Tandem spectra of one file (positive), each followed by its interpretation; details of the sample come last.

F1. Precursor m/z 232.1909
88.076:100[C4H10NO+] 97.065:4[C6H9O+] 106.086:16[C4H12NO2+] 111.044:3 129.091:10[C7H13O2+] 155.070:13 155.107:14[C9H15O2+] 165.055:4 165.091:5 171.138:69[C10H19O2+] 183.102:3 197.117:7 215.128:5 232.190:22[C12H26NO3+ precursor]
-> C12H26NO3+; most likely C12H25NO3 as [M+H]+. No structure assigned. Class: Fatty Acyls. Observed at 371 s.
Possible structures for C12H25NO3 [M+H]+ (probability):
N,N-bis(2-hydroxyethyl)octanamide, CCCCCCCC(=O)N(CCO)CCO, p=0.42
something else, p=0.58

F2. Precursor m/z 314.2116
186.128:1 187.135:3 200.143:20[C14H18N+] 214.159:5[C15H20N+] 215.167:57[C15H21N+•] 279.123:1 297.133:1 314.212:100[C20H28NO2+ precursor]
-> Composition C20H28NO2+; not identified further. This scan alone may not settle the call. Observed at 375 s.

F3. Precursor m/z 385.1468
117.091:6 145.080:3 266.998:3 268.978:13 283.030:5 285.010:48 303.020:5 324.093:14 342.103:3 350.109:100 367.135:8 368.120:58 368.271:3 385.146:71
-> Composition C16H26NaO9+; not identified further. This scan alone may not settle the call. Observed at 376 s.

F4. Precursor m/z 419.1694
95.049:6[C6H7O+] 109.065:7[C7H9O+] 119.085:6[C9H11+] 123.081:6 161.096:6[C11H13O+] 171.118:6[C13H15+] 173.096:7[C12H13O+] 309.149:6[C20H21O3+] 337.181:7 355.153:7[C21H23O5+] 373.164:7[C21H25O6+] 387.145:8[C21H23O7+] 401.153:13 419.168:100[C22H27O8+ precursor]
-> Ion formula probably C22H27O8+. This scan alone may not settle the call. Observed at 383 s.

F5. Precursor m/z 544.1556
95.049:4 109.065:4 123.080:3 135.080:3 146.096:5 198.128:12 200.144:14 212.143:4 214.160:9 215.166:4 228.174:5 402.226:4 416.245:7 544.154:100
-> Small ions: 135.080 C9H11O+, 109.065 C7H9O+, 95.049 C6H7O+. Formula: undetermined. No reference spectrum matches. Observed at 386 s.

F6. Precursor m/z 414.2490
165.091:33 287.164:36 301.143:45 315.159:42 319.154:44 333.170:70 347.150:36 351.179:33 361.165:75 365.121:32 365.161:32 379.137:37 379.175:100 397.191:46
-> Small ions: 165.091 C10H13O2+. Formula: undetermined. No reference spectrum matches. Observed at 388 s.

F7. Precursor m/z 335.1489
119.085:13[C9H11+] 171.117:15[C13H15+] 229.122:17[C15H17O2+] 243.138:22[C16H19O2+] 271.133:23[C17H19O3+] 271.169:20 275.128:13[C16H19O4+] 289.144:25[C17H21O4+] 289.180:15 299.128:13[C18H19O4+] 299.164:17 317.138:31[C18H21O5+] 317.175:38 335.147:100[C18H23O6+ precursor]
-> C18H23O6+; most likely C18H22O6 as [M+H]+. No structure assigned. Observed at 390 s.

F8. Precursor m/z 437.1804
93.070:12[C7H9+] 95.086:10[C7H11+] 107.085:11[C8H11+] 109.065:11[C7H9O+] 123.081:12 313.146:11 327.161:10 359.147:10 373.163:12 401.152:11 401.204:15 405.156:12[C21H25O8+] 419.167:16 437.180:100[C22H29O9+ precursor]
-> Ion formula probably C22H29O9+. Observed at 392 s.

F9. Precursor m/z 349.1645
225.128:13[C16H17O+] 229.122:17[C15H17O2+] 243.137:18[C16H19O2+] 257.154:21[C17H21O2+] 271.133:20[C17H19O3+] 285.148:30[C18H21O3+] 289.144:16[C17H21O4+] 303.159:24[C18H23O4+] 313.143:18[C19H21O4+] 313.180:13 317.097:29 331.154:38[C19H23O5+] 331.191:18 349.164:100[C19H25O6+ precursor]
-> C19H25O6+; most likely C19H24O6 as [M+H]+. No structure assigned. Observed at 396 s.

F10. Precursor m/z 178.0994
79.054:3[C6H7+] 81.070:4[C6H9+] 83.049:2 83.086:43[C6H11+] 86.060:9[C4H8NO+] 88.076:2 97.101:63[C7H13+] 100.076:7[C5H10NO+] 100.112:9[C6H14N+] 107.086:9 124.112:2 125.096:30 142.123:9[C8H16NO+] 178.099:100[C8H17ClNO+ precursor]
-> Tentatively 8-chlorooctanamide, NC(=O)CCCCCCCCl (C8H16ClNO, [M+H]+). Class: Fatty Acyls. Observed at 398 s.
Possible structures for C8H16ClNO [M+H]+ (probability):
8-chlorooctanamide, NC(=O)CCCCCCCCl, p=0.64
something else, p=0.36

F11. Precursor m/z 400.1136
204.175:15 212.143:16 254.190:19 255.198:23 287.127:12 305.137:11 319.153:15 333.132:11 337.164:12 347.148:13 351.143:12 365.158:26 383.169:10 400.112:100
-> Formula: undetermined. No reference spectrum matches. Observed at 400 s.

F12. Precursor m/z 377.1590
211.112:8[C15H15O+] 225.128:7[C16H17O+] 253.123:8[C17H17O2+] 271.134:8[C17H19O3+] 285.149:7[C18H21O3+] 299.129:8[C18H19O4+] 313.143:13[C19H21O4+] 313.180:12 317.139:9[C18H21O5+] 331.154:9[C19H23O5+] 341.176:7 359.147:17 359.186:15 377.157:100[C20H25O7+ precursor]
-> Composition C20H25O7+; not identified further. Observed at 405 s.

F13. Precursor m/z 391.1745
81.034:9[C5H5O+] 123.081:7 149.023:62[C8H5O3+] 157.101:8[C12H13+] 285.149:8[C18H21O3+] 299.164:8[C19H23O3+] 313.144:11[C19H21O4+] 327.159:13[C20H23O4+] 345.170:10[C20H25O5+] 355.154:7[C21H23O5+] 359.148:9[C20H23O6+] 373.162:18 373.205:9 391.174:100[C21H27O7+ precursor]
-> C21H27O7+; most likely C21H26O7 as [M+H]+. No structure assigned. Observed at 406 s.

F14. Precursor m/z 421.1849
93.070:10[C7H9+] 109.065:12[C7H9O+] 119.086:8[C9H11+] 123.080:9 135.081:9[C9H11O+] 157.101:10[C12H13+] 159.081:8[C11H11O+] 173.096:8[C12H13O+] 297.148:10[C19H21O3+] 325.143:9[C20H21O4+] 357.169:13[C21H25O5+] 385.161:10 403.174:19 421.184:100[C22H29O8+ precursor]
-> C22H29O8+; most likely C22H28O8 as [M+H]+. No structure assigned. This scan alone may not settle the call. Observed at 407 s.

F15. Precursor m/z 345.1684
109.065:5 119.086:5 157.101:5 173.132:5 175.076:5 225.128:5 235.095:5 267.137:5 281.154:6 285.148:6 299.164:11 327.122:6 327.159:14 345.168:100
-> Losses from the precursor: H2O to 327.159, CH2O2 to 299.164, C2H4O2 to 285.148. Small ions: 173.132 C13H17+, 157.101 C12H13+, 119.086 C9H11+, 109.065 C7H9O+. Formula: undetermined. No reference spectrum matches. Observed at 407 s.

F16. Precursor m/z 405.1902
107.086:9[C8H11+] 119.086:10[C9H11+] 157.102:9[C12H13+] 161.096:9[C11H13O+] 281.154:9[C19H21O2+] 323.165:9[C21H23O3+] 327.160:10[C20H23O4+] 341.175:13[C21H25O4+] 359.185:11[C21H27O5+] 369.170:13[C22H25O5+] 373.124:11 387.142:9 387.182:24 405.190:100[C22H29O7+ precursor]
-> C22H29O7+; most likely C22H28O7 as [M+H]+. No structure assigned. Observed at 410 s.

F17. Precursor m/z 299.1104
107.086:6[C8H11+] 119.086:5[C9H11+] 133.101:5[C10H13+] 135.081:5[C9H11O+] 161.096:7[C11H13O+] 175.112:6 179.106:6[C11H15O2+] 189.090:5 203.106:7 211.058:6[C8H12NaO5+] 221.117:11 235.131:6 263.126:6 299.109:100[C12H20NaO7+ precursor]
-> Ion formula probably C12H20NaO7+. This scan alone may not settle the call. Observed at 411 s.
Possible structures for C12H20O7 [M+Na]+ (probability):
Triethyl citrate, CCOC(=O)CC(O)(CC(=O)OCC)C(=O)OCC, p=0.24
something else, p=0.76

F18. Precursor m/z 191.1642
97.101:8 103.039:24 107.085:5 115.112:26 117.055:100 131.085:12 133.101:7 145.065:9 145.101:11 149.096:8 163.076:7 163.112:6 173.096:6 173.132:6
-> Ion formula probably C10H23O3+. Some main peaks are unassigned, so the spectrum may be mixed. Observed at 415 s.

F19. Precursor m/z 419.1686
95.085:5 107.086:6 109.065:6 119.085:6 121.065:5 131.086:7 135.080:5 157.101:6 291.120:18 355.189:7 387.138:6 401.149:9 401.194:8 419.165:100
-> Small ions: 157.101 C12H13+, 135.080 C9H11O+, 131.086 C10H11+, 121.065 C8H9O+, 119.085 C9H11+, 109.065 C7H9O+, 107.086 C8H11+, 95.085 C7H11+. Formula: undetermined. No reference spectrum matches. Observed at 417 s.

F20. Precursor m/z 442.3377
115.075:9[C6H11O2+] 117.091:100[C6H13O2+] 175.133:40[C9H19O3+] 233.175:13[C12H25O4+] 251.185:6[C12H27O5+] 347.150:7 375.140:5 379.175:5 389.153:5 393.152:6 407.163:9 407.209:5 425.182:5 425.311:12[C21H45O8+]
-> [M+NH4]+ of C21H44O8, probably PPG (7), CC(O)COC(C)COC(C)COC(C)COC(C)COC(C)COC(C)CO. Class: Organooxygen compounds. Observed at 422 s.
Possible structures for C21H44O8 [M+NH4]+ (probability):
PPG (7), CC(O)COC(C)COC(C)COC(C)COC(C)COC(C)COC(C)CO, p=0.71
CC(O)COCC(C)OCC(C)OCC(C)OCC(C)OCC(C)OCC(C)O, p=0.04
something else, p=0.25

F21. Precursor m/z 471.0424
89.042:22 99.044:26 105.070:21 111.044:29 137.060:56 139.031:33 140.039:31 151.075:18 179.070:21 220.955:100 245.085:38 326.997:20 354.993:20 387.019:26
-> Small ions: 151.075 C9H11O2+, 137.060 C8H9O2+, 111.044 C6H7O2+, 105.070 C8H9+, 99.044 C5H7O2+. Formula: undetermined. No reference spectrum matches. Observed at 423 s.

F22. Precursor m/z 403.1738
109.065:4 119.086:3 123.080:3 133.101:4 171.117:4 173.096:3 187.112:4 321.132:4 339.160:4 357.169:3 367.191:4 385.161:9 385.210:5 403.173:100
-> Probably not a sample metabolite as such: calcium adduct ion, CaC17H33NO5S+. Observed at 427 s.

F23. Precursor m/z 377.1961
157.101:17[C12H13+] 159.117:16[C12H15+] 281.154:17[C19H21O2+] 299.128:15[C18H19O4+] 299.164:26[C19H23O3+] 313.180:24[C20H25O3+] 327.159:20[C20H23O4+] 331.157:19 331.187:18 341.175:23[C21H25O4+] 345.133:20 359.147:26 359.186:46[C21H27O5+] 377.196:100[C21H29O6+ precursor]
-> C21H29O6+; most likely C21H28O6 as [M+H]+. No structure assigned. Observed at 433 s.

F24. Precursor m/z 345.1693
107.086:5[C8H11+] 145.101:6[C11H13+] 157.101:8[C12H13+] 171.114:11 197.133:5[C15H17+] 225.128:6[C16H17O+] 271.169:5[C18H23O2+] 281.154:6[C19H21O2+] 285.149:6[C18H21O3+] 299.070:5 299.164:12[C19H23O3+] 327.159:19[C20H23O4+] 327.206:42 345.168:100[C20H25O5+ precursor]
-> Ion formula probably C20H25O5+. Observed at 437 s.

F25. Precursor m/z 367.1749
123.080:24 133.101:24[C10H13+] 229.122:24[C15H17O2+] 237.110:24 243.138:25[C16H19O2+] 271.133:28[C17H19O3+] 289.143:26[C17H21O4+] 303.159:33[C18H23O4+] 331.154:24[C19H23O5+] 332.157:26 335.149:23[C18H23O6+] 349.164:39[C19H25O6+] 350.167:25 367.177:100[C19H27O7+ precursor]
-> C19H27O7+; most likely C19H26O7 as [M+H]+. No structure assigned. Observed at 439 s.

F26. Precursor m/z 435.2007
95.049:49[C6H7O+] 107.086:55[C8H11+] 109.065:57[C7H9O+] 119.085:57[C9H11+] 123.080:44 133.101:44[C10H13+] 135.080:49[C9H11O+] 145.102:52[C11H13+] 189.091:44[C12H13O2+] 311.164:51[C20H23O3+] 371.186:45[C22H27O5+] 399.179:51[C23H27O6+] 403.179:60 417.188:100
-> C23H31O8+; most likely C23H30O8 as [M+H]+. No structure assigned. This scan alone may not settle the call. Observed at 443 s.

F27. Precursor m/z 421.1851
93.070:9[C7H9+] 95.086:9[C7H11+] 107.086:8[C8H11+] 109.065:10[C7H9O+] 119.086:9[C9H11+] 123.081:9 145.101:9[C11H13+] 171.116:8[C13H15+] 357.173:9 389.165:8 389.201:9 403.167:12 403.222:10 421.183:100[C22H29O8+ precursor]
-> Ion formula probably C22H29O8+. Observed at 448 s.

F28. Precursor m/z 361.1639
119.085:6[C9H11+] 157.101:6[C12H13+] 237.128:6[C17H17O+] 255.138:7[C17H19O2+] 269.153:8[C18H21O2+] 297.149:9[C19H21O3+] 297.185:6 301.144:6[C18H21O4+] 315.159:12[C19H23O4+] 315.195:6 329.138:7[C19H21O5+] 343.153:16[C20H23O5+] 343.191:11 361.163:100[C20H25O6+ precursor]
-> C20H25O6+; most likely C20H24O6 as [M+H]+. No structure assigned. Observed at 449 s.

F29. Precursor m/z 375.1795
107.086:6[C8H11+] 109.065:6[C7H9O+] 157.102:7[C12H13+] 159.081:6[C11H11O+] 269.153:7[C18H21O2+] 283.168:8[C19H23O2+] 311.164:10[C20H23O3+] 315.159:7[C19H23O4+] 329.174:10[C20H25O4+] 339.158:7[C21H23O4+] 343.154:8[C20H23O5+] 357.169:17[C21H25O5+] 357.207:6 375.179:100[C21H27O6+ precursor]
-> Ion formula probably C21H27O6+. Observed at 450 s.

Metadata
Source given for the study: environmental samples
MS platform: Q Exactive
Sample metadata: material: seawater dissolved organic matter extract; extract: PPL solid-phase extraction, methanol eluate
Project: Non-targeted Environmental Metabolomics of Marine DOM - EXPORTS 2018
